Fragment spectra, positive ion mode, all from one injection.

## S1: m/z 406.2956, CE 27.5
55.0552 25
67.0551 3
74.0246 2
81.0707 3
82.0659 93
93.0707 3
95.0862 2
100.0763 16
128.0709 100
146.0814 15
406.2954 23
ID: C24H40NO4+; most likely C24H39NO4 as [M+H]+. No structure assigned. Class: Carboxylic acids and derivatives. (p = 0.85).
Fragment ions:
55.0552 = C4H7+
82.0659 = C5H8N+
100.0763 = C5H10NO+
128.0709 = C6H10NO2+
146.0814 = C6H12NO3+
406.2954 = precursor

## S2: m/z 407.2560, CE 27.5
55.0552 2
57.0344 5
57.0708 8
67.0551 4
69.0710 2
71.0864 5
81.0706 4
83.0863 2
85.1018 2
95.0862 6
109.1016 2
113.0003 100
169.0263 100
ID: C20H40O6P+; most likely C20H39O6P as [M+H]+. No structure assigned. (p = 0.81).
Ranked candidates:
CCCCCCCCCCCCCCCC(=O)OCC1COP(=O)(OC)O1 as [M+H]+ (in silico), p=16%
CCCCCCCCCCCCCCCC(=O)OCC(O)COP(=O)(O)OC as [M+H-H2O]+, p=9%
not listed, p=75%
Fragment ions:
57.0344 = C3H5O+
57.0708 = C4H9+
67.0551 = C5H7+
71.0864 = C5H11+
95.0862 = C7H11+
113.0003 = CH6O4P+
169.0263 = C4H10O5P+

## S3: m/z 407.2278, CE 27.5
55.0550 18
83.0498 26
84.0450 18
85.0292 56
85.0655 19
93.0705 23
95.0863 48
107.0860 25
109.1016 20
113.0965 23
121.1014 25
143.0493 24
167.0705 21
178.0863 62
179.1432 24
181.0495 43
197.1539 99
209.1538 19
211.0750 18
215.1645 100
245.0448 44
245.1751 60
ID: Ion formula probably C19H35O9+. (p = 0.59).
Fragment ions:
55.0550 = C4H7+
83.0498 = C5H7O+
85.0292 = C4H5O2+
85.0655 = C5H9O+
93.0705 = C7H9+
95.0863 = C7H11+
107.0860 = C8H11+
109.1016 = C8H13+
113.0965 = C7H13O+
121.1014 = C9H13+
143.0493 = C10H7O+
167.0705 = C9H11O3+
179.1432 = C12H19O+
181.0495 = C9H9O4+
197.1539 = C12H21O2+
209.1538 = C13H21O2+
211.0750 = C14H11O2+
215.1645 = C12H23O3+
245.1751 = C13H25O4+

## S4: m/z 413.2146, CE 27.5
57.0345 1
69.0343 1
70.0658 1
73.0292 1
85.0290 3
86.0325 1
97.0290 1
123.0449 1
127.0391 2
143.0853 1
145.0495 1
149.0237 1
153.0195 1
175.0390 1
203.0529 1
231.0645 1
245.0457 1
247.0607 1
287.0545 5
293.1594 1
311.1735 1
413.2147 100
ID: Small ions: 127.0391 C6H7O3+, 97.0290 C5H5O2+, 85.0290 C4H5O2+. No formula scored well. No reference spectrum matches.

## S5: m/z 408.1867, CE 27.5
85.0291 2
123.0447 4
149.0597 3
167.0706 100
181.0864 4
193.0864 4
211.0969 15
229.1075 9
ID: [M+NH4]+ of C17H26O10; a weak lead is COc1cc(CC(O)CO)cc(OC)c1OC1OC(CO)C(O)C(O)C1O or something close to it. (p = 0.52).
Ranked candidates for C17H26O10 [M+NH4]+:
COc1cc(CC(O)CO)cc(OC)c1OC1OC(CO)C(O)C(O)C1O, p=52%
Todatriol glucoside, COc1cc(CC(O)COC2OC(CO)C(O)C(O)C2O)cc(O)c1OC, p=10%
COc1cc(CC(O)COC2OC(CO)C(O)C(O)C2O)cc(OC)c1O, p=6%
not listed, p=32%
Fragment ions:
167.0706 = C9H11O3+
211.0969 = C11H15O4+
229.1075 = C11H17O5+

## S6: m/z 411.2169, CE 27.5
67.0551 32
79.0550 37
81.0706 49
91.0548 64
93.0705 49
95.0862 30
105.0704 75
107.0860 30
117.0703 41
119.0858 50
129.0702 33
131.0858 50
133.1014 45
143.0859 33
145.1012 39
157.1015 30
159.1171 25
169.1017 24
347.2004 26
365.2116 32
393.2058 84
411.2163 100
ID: Ion formula C25H31O5+; adduct and structure open. (p = 1.00).
Fragment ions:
67.0551 = C5H7+
79.0550 = C6H7+
81.0706 = C6H9+
91.0548 = C7H7+
93.0705 = C7H9+
95.0862 = C7H11+
105.0704 = C8H9+
107.0860 = C8H11+
117.0703 = C9H9+
119.0858 = C9H11+
129.0702 = C10H9+
131.0858 = C10H11+
133.1014 = C10H13+
143.0859 = C11H11+
145.1012 = C11H13+
157.1015 = C12H13+
159.1171 = C12H15+
169.1017 = C13H13+
347.2004 = C24H27O2+
365.2116 = C24H29O3+
411.2163 = precursor

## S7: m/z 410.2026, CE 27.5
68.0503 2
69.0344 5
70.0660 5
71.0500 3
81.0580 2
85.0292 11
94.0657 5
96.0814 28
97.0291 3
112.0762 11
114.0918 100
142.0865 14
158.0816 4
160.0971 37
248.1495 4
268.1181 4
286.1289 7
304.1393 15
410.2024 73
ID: Candidate ion formulas, none certain: C17H32NO10+ (score 0.76, explains 67%). Assuming C17H32NO10+: peaks explained: 304.1393 C13H22NO7+, 160.0971 C7H14NO3+, 158.0816 C7H12NO3+, 85.0292 C4H5O2+, 69.0344 C4H5O+. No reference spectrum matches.

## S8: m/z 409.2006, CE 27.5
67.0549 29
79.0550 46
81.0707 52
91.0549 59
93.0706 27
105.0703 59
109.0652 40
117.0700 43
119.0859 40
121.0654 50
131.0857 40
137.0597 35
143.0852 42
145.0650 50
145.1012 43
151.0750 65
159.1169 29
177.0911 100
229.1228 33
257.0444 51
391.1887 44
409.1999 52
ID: Small ions: 159.1169 C12H15+, 145.1012 C11H13+, 131.0857 C10H11+, 121.0654 C8H9O+, 119.0859 C9H11+, 117.0700 C9H9+, 109.0652 C7H9O+, 105.0703 C8H9+, 91.0549 C7H7+. Commonly read as 91.0549 (benzyl or tropylium), though other structures fit. No formula scored well. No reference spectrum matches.

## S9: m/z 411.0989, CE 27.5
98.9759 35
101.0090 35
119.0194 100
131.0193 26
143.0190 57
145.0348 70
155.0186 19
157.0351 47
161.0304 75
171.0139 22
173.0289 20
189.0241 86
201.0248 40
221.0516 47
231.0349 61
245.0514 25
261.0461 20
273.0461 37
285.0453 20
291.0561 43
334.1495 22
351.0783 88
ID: Mass differences fit C2H4O2 to 351.0783, C6H12O6 to 231.0349. No formula scored well. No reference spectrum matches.

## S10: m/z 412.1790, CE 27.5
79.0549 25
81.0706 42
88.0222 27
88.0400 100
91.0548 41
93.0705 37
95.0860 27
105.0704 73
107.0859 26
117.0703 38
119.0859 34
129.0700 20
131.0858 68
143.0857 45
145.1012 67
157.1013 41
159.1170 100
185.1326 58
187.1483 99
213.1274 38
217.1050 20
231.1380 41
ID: Candidate ion formulas, none certain: C20H30NO6S+ (score 0.60, explains 92%); C23H27ClN3O2+ (score 0.34, explains 88%). Assuming C20H30NO6S+: fragment formulas: 231.1380 C15H19O2+, 217.1050 C14H17S+, 213.1274 C15H17O+, 187.1483 C14H19+, 185.1326 C14H17+, 159.1170 C12H15+, 157.1013 C12H13+, 145.1012 C11H13+, 143.0857 C11H11+, 131.0858 C10H11+, 129.0700 C10H9+, 119.0859 C9H11+, 117.0703 C9H9+, 107.0859 C8H11+, 105.0704 C8H9+, 95.0860 C7H11+, 93.0705 C7H9+, 91.0548 C7H7+, 88.0400 C3H6NO2+, 88.0222 C3H6NS+, 81.0706 C6H9+, 79.0549 C6H7+. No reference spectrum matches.

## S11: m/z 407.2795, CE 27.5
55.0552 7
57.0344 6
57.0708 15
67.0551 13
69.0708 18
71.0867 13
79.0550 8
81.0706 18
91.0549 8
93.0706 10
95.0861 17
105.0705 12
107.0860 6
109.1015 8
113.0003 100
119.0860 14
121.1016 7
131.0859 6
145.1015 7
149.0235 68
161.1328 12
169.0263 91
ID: C24H39O5+; most likely C24H38O5 as [M+H]+. No structure assigned. (p = 0.84).
Fragment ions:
55.0552 = C4H7+
57.0344 = C3H5O+
57.0708 = C4H9+
67.0551 = C5H7+
69.0708 = C5H9+
71.0867 = C5H11+
79.0550 = C6H7+
81.0706 = C6H9+
91.0549 = C7H7+
93.0706 = C7H9+
95.0861 = C7H11+
105.0705 = C8H9+
107.0860 = C8H11+
109.1015 = C8H13+
119.0860 = C9H11+
121.1016 = C9H13+
131.0859 = C10H11+
145.1015 = C11H13+
149.0235 = C8H5O3+
161.1328 = C12H17+

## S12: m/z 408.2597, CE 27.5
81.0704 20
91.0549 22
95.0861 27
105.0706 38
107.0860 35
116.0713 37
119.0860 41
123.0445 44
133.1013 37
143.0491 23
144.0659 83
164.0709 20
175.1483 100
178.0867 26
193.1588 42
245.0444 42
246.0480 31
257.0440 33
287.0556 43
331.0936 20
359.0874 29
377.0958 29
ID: Small ions: 144.0659 C6H10NO3+, 143.0491 C10H7O+, 133.1013 C10H13+, 123.0445 C7H7O2+, 119.0860 C9H11+, 116.0713 C5H10NO2+, 107.0860 C8H11+, 105.0706 C8H9+, 95.0861 C7H11+, 91.0549 C7H7+, 81.0704 C6H9+. Commonly read as 91.0549 (benzyl or tropylium), though other structures fit. No formula scored well. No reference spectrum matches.

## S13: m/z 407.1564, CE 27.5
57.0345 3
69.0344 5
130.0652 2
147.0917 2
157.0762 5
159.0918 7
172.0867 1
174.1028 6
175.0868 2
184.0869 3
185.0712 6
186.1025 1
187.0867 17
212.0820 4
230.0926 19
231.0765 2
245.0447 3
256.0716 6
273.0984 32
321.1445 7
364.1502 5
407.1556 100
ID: [M+H]+ of C18H22N4O7; a weak lead is Cc1cc2nc3c(=O)[nH]c(=O)nc-3n(CC(O)C(O)C(O)CO)c2c(CO)c1C or something close to it. Class: Pteridines and derivatives. (p = 0.50).
Fragment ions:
57.0345 = C3H5O+
69.0344 = C4H5O+
130.0652 = C9H8N+
147.0917 = C9H11N2+
157.0762 = C10H9N2+
159.0918 = C10H11N2+
172.0867 = C10H10N3+
174.1028 = C10H12N3+
175.0868 = C10H11N2O+
184.0869 = C11H10N3+
185.0712 = C11H9N2O+
186.1025 = C11H12N3+
187.0867 = C11H11N2O+
212.0820 = C12H10N3O+
230.0926 = C12H12N3O2+
231.0765 = C12H11N2O3+
245.0447 = C13H9O5+
256.0716 = C13H10N3O3+
321.1445 = C16H21N2O5+
364.1502 = C17H22N3O6+
407.1556 = precursor

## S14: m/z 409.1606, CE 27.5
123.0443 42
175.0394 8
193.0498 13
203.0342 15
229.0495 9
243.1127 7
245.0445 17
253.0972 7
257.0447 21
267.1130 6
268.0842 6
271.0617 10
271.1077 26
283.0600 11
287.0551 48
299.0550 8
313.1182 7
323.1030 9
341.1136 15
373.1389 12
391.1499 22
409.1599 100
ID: Reads as metal adduct ion. (p = 0.57).

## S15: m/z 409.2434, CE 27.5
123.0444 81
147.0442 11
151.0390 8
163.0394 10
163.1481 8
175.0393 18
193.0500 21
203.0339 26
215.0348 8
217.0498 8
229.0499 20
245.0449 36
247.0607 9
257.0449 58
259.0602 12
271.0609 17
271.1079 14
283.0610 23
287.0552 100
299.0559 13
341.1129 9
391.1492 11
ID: Small ions: 163.1481 C12H19+, 151.0390 C8H7O3+, 123.0444 C7H7O2+. No formula scored well. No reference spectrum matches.

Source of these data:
Species named by the depositors: Laurus nobilis
Acquired on: Q Exactive
Study: Reference metabolome of Laurus nobilis, several tissues, redundant spectra removed
